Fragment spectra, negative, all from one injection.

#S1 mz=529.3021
TOP, 50-100%: 293.2124 [C18H29O3-] | HIGH, 20-50%: 253.0928 [C9H17O8-] | MID, 5-20%: 59.0124 101.0230 195.1384 [C12H19O2-] 223.1336 [C13H19O3-] 275.2019 [C18H27O2-] | LOW, 0-5%: 71.0124 89.0229
Interpretation: A weak lead: MGMG 18:3;O, C27H46O10, [M-H]-. Estimated probability 0.59. Collision energy 27.5.

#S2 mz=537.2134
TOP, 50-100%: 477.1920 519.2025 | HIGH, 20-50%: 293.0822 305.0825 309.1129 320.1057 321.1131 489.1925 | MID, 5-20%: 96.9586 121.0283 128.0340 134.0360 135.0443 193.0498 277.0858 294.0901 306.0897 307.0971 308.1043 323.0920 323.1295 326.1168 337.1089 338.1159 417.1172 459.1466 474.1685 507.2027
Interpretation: Mass differences fit H2O to 519.2025, C2H4O2 to 477.1920. Collision energy 27.5.

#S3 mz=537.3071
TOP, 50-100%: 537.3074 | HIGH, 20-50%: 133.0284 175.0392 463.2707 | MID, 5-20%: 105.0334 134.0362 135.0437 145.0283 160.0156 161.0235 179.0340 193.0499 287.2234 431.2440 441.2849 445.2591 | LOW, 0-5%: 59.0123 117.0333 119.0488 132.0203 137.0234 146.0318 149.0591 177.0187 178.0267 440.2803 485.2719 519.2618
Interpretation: The ion is C29H45O9-. Collision energy 27.5.

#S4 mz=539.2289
TOP, 50-100%: 509.2180 [C29H33O8- (CH2O lost)] 521.2180 [C30H33O8- (H2O lost)] | MID, 5-20%: 121.0282 147.0441 165.0547 254.0582 [C15H10O4-•] 255.0663 [C15H11O4-] 266.0578 267.0664 [C16H11O4-] 269.0818 [C16H13O4-] 282.0895 [C17H14O4-•] 295.0976 [C18H15O4-] 309.1124 449.1614 [C26H25O7- (C4H10O2 lost)] 479.1699 491.1703 [C28H27O8- (C2H8O lost)] 494.1945 [C28H30O8-•] 506.1954 510.2207 522.2220 | LOW, 0-5%: 59.0124 179.0703 238.0632 268.0735 281.0822 [C17H13O4-] 294.0905 313.1078 [C18H17O5-] 314.0808
Interpretation: The ion is C30H35O9-. Estimated probability 1.00. Collision energy 27.5.

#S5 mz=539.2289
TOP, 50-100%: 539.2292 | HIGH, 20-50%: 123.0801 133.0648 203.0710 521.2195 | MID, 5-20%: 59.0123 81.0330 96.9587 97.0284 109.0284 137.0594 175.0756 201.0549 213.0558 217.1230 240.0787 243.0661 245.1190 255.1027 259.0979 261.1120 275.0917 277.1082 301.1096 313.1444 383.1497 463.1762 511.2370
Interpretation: Mass differences fit H2O to 521.2195. Tentative formulas, best first: C31H31N4O5- 0.10. Collision energy 27.5.

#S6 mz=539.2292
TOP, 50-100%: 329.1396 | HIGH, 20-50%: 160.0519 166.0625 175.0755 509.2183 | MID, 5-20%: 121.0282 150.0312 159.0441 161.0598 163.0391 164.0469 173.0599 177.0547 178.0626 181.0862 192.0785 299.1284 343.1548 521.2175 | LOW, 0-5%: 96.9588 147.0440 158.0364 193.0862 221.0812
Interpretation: Mass differences fit CH2O to 509.2183. Small ions: 150.0312 C6H4N3O2-. Tentative formulas, best first: C31H31N4O5- 0.11. Collision energy 27.5.

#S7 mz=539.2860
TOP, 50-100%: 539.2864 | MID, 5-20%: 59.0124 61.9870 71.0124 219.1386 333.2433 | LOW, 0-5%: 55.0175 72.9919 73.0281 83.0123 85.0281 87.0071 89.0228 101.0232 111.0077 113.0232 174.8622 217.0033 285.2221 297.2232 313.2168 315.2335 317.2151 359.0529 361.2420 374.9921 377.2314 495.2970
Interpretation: The ion is C28H43O10-. Collision energy 27.5.

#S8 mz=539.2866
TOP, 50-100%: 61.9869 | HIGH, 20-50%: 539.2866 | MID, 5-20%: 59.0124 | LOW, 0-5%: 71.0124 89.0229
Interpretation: Ion formula probably C28H43O10-. Some main peaks are unassigned, so the spectrum may be mixed. Collision energy 27.5.

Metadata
Organism listed for the study: Ginkgo biloba
Mass spectrometer: Q Exactive
Title: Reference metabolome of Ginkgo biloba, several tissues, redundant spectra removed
